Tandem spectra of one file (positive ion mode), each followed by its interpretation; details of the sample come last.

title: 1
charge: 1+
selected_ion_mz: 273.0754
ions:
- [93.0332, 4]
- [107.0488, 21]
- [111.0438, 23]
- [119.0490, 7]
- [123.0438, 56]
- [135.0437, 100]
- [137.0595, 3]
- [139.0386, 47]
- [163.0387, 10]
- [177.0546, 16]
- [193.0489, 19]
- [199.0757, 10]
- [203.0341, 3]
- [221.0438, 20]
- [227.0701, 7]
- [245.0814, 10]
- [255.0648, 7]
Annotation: Ion C15H13O5+, likely [M+H]+ of C15H12O5; structure open. (p = 0.88). Elutes at 393 s.
Assigned peaks: m/z 255.0648 C15H11O4+ loss of H2O; m/z 245.0814 C14H13O4+ loss of CO; m/z 227.0701 C14H11O3+ loss of CH2O2; m/z 221.0438 C11H9O5+ loss of C4H4; m/z 199.0757 C13H11O2+ loss of C2H2O3; m/z 193.0489 C10H9O4+ loss of C5H4O; m/z 177.0546 C10H9O3+ loss of C5H4O2; m/z 163.0387 C9H7O3+; m/z 139.0386 C7H7O3+; m/z 135.0437 C8H7O2+; m/z 123.0438 C7H7O2+; m/z 119.0490 C8H7O+; m/z 111.0438 C6H7O2+; m/z 107.0488 C7H7O+

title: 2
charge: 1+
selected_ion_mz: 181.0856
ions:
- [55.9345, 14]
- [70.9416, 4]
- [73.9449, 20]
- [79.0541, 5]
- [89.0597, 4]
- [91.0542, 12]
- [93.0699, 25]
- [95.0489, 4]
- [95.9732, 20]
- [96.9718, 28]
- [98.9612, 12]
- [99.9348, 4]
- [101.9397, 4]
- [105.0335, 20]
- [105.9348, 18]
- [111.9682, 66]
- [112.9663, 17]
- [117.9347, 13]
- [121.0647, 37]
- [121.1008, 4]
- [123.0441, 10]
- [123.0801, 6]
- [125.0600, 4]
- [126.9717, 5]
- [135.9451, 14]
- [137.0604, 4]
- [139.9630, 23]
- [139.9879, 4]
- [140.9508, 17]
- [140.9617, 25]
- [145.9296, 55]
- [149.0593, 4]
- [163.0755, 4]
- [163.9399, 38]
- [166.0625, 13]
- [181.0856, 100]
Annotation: The ion is C10H13O3+. Some main peaks are unassigned, so the spectrum may be mixed. Elutes at 381 s.

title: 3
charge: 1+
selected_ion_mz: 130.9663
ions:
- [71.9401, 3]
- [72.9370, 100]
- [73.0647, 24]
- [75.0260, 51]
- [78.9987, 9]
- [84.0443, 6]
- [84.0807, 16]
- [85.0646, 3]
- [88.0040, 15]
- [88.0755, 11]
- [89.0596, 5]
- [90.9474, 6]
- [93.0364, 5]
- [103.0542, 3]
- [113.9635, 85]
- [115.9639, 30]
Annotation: Probably not a sample metabolite as such: iron adduct ion, FeC2H5NO2+. (p = 0.97). Elutes at 397 s.

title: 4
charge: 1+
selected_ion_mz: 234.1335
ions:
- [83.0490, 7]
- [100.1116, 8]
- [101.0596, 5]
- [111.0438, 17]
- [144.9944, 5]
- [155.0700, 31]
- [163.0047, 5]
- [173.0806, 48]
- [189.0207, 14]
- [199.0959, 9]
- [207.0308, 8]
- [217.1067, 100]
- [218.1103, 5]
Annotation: Likely Lactone G (AA-DEG), O=C1CCCCC(=O)OCCOCCO1 (C10H16O5, [M+NH4]+). (p = 0.83). Elutes at 403 s.
Chance of each structure for C10H16O5 [M+NH4]+: Lactone G (AA-DEG), O=C1CCCCC(=O)OCCOCCO1, p=0.83; not listed, p=0.17
Assigned peaks: m/z 217.1067 C10H17O5+ loss of NH3; m/z 199.0959 C10H15O4+ loss of H2O + NH3; m/z 173.0806 C8H13O4+ loss of C2H7NO; m/z 155.0700 C8H11O3+ loss of C2H9NO2; m/z 111.0438 C6H7O2+; m/z 101.0596 C5H9O2+; m/z 83.0490 C5H7O+

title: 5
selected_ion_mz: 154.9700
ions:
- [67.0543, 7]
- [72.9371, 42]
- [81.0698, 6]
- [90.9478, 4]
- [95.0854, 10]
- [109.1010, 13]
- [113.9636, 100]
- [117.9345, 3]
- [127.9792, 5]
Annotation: Reads as inorganic or metal-containing ion. (p = 0.80). Elutes at 395 s.

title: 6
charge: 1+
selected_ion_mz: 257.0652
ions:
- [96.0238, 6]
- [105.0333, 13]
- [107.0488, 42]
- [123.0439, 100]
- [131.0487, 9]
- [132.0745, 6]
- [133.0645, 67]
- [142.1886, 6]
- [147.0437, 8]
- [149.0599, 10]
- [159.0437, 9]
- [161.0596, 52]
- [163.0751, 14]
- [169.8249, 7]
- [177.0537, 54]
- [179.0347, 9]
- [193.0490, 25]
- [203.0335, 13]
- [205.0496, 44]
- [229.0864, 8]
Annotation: Ion formula probably C11H13O7+. Another ion of the same compound would help confirm this. (p = 0.74). Elutes at 390 s.
Assigned peaks: m/z 203.0335 C11H7O4+ loss of 3 H2O; m/z 193.0490 C10H9O4+ loss of CH2O2 + H2O; m/z 179.0347 C9H7O4+ loss of C2H6O3; m/z 177.0537 C10H9O3+ loss of CH4O4; m/z 161.0596 C10H9O2+ loss of CH4O5; m/z 159.0437 C10H7O2+ loss of CH6O5; m/z 149.0599 C9H9O2+; m/z 147.0437 C9H7O2+; m/z 133.0645 C9H9O+; m/z 131.0487 C9H7O+; m/z 123.0439 C7H7O2+; m/z 107.0488 C7H7O+; m/z 105.0333 C7H5O+

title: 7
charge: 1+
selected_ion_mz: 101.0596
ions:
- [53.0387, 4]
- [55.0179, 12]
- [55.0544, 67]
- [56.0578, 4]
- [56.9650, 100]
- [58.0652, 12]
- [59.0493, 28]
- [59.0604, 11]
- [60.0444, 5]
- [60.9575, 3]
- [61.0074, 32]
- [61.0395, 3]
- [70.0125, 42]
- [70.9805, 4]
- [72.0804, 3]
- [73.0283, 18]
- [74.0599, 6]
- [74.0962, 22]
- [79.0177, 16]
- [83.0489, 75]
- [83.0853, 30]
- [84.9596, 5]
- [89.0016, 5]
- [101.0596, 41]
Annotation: Ion C5H9O2+, likely [M+H]+ of C5H8O2; structure open. Elutes at 390 s.

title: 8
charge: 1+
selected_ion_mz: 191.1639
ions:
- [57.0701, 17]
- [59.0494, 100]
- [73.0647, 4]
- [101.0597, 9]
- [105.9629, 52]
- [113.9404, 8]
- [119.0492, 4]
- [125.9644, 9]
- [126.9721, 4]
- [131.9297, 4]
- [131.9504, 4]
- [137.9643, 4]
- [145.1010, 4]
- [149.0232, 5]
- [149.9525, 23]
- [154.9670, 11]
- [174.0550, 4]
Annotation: Ion C10H23O3+, likely [M+H]+ of C10H22O3; structure open. (p = 0.82). Elutes at 378 s.
Chance of each structure for C10H22O3 [M+H]+: 1-(1-butoxypropan-2-yloxy)propan-2-ol, CCCCOCC(C)OCC(C)O, p=0.18; 2-(2-butoxypropoxy)propan-1-ol, CCCCOC(C)COC(C)CO, p=0.05; not listed, p=0.77
Assigned peaks: m/z 101.0597 C5H9O2+ loss of C5H14O; m/z 73.0647 C4H9O+; m/z 59.0494 C3H7O+; m/z 57.0701 C4H9+

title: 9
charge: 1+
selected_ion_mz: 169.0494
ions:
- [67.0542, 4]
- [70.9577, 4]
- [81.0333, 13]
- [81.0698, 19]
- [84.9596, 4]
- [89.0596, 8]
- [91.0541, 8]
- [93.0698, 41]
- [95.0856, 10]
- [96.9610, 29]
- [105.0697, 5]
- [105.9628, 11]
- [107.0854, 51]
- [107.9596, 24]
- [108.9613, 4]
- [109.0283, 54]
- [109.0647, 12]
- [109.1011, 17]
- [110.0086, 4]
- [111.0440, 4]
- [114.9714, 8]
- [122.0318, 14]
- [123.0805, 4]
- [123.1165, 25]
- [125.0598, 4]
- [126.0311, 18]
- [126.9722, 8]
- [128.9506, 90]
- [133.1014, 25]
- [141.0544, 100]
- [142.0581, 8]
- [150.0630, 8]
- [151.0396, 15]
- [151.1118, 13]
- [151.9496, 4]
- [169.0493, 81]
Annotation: Ion C8H9O4+, likely [M+H]+ of C8H8O4; structure open. Elutes at 377 s.

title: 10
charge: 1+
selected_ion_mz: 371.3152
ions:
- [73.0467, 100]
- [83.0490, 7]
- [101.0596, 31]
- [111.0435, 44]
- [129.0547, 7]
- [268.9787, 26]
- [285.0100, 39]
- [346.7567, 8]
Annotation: Reads as siloxane background ion. (p = 0.95). Elutes at 382 s.

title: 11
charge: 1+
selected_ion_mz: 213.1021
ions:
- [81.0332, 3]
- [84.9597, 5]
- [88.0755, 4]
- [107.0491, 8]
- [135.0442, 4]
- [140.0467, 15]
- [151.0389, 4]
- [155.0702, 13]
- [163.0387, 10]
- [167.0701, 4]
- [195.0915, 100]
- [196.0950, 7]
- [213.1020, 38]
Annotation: Ion C13H13N2O+, likely [M+H]+ of C13H12N2O; structure open. (p = 0.84). Elutes at 379 s.
Assigned peaks: m/z 213.1020 C13H13N2O+ precursor; m/z 195.0915 C13H11N2+ loss of H2O; m/z 107.0491 C7H7O+

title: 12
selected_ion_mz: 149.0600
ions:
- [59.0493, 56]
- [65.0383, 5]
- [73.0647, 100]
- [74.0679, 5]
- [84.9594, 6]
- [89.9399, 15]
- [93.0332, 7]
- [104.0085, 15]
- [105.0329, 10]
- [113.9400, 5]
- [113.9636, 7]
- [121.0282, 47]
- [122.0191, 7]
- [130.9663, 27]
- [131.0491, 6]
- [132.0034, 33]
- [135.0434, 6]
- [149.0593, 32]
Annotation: The ion is C9H9O2+. Elutes at 376 s.

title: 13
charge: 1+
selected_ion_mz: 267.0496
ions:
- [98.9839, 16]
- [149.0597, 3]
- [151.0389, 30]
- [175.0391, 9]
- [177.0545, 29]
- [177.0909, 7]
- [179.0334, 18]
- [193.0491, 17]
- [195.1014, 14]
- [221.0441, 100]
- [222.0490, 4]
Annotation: Ion C12H11O7+, likely [M+H]+ of C12H10O7; structure open. (p = 0.75). Elutes at 400 s.
Assigned peaks: m/z 221.0441 C11H9O5+ loss of CH2O2; m/z 193.0491 C10H9O4+ loss of C2H2O3; m/z 179.0334 C9H7O4+ loss of C3H4O3; m/z 177.0545 C10H9O3+ loss of C2H2O4; m/z 175.0391 C10H7O3+ loss of C2H4O4; m/z 151.0389 C8H7O3+

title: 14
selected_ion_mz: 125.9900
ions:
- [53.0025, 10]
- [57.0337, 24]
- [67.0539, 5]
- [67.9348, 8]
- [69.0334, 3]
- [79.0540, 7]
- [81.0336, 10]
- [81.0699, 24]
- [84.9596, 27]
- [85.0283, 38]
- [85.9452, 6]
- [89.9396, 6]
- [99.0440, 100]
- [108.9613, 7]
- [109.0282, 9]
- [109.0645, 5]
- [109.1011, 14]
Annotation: Reads as inorganic or metal-containing ion. A better scan would help confirm this. (p = 0.71). Elutes at 396 s.

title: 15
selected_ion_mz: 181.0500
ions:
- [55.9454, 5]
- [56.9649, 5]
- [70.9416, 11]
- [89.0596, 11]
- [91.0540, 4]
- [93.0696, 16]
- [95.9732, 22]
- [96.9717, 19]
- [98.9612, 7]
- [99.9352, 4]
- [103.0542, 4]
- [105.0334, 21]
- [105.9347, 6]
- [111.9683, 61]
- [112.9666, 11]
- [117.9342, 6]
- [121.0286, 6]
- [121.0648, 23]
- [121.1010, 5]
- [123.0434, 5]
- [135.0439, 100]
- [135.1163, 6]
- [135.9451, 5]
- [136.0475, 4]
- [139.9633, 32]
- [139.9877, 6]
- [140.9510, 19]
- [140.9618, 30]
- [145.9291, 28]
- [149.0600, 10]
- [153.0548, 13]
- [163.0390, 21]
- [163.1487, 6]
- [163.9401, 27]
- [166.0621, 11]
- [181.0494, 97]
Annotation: Ion formula probably C9H9O4+. Elutes at 402 s.

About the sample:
Organisms in the study include: Bacteria, Fungi
MS platform: Q Exactive Plus
Extract: 50% methanol soak
Method: reverse phase LC-MS/MS, Q Exactive Plus
Material: wood shavings extract
Project: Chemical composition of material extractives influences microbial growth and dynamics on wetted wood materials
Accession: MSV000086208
